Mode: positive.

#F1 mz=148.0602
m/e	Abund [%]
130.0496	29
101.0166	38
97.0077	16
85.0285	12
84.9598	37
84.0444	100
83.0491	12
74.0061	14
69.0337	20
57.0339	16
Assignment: Ion C5H10NO4+, likely [M+H]+ of C5H9NO4; structure open. Estimated probability 0.86. The spectrum may be mixed. It comes off at 50 s. CE 40.
Possible structures for C5H9NO4 [M+H]+ (probability): glutamic acid, NC(CCC(=O)O)C(=O)O (36%); 4-Hydroxyglutamate semialdehyde, NC(CC(O)C=O)C(=O)O (7%); other (57%)
Peaks: 57.0339 C3H5O+ (loss of C2H5NO3); 69.0337 C4H5O+ (loss of CH5NO3); 84.0444 C4H6NO+ (loss of CH2O2 + H2O); 85.0285 C4H5O2+ (loss of CH5NO2); 130.0496 C5H8NO3+ (loss of H2O)

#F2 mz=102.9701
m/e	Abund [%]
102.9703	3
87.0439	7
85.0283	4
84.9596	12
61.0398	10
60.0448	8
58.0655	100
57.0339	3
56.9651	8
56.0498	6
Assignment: Not annotated. The spectrum may be mixed. It comes off at 48 s. CE 40.

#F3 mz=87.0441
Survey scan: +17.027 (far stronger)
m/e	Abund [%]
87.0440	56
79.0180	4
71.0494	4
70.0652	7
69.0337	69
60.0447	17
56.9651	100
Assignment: Ion C4H7O2+, likely [M+H]+ of C4H6O2; structure open. It comes off at 50 s. CE 40.

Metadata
Organism or sample type: Canis lupus familiaris
Instrument: Thermo Q Exactive Orbitrap
Sample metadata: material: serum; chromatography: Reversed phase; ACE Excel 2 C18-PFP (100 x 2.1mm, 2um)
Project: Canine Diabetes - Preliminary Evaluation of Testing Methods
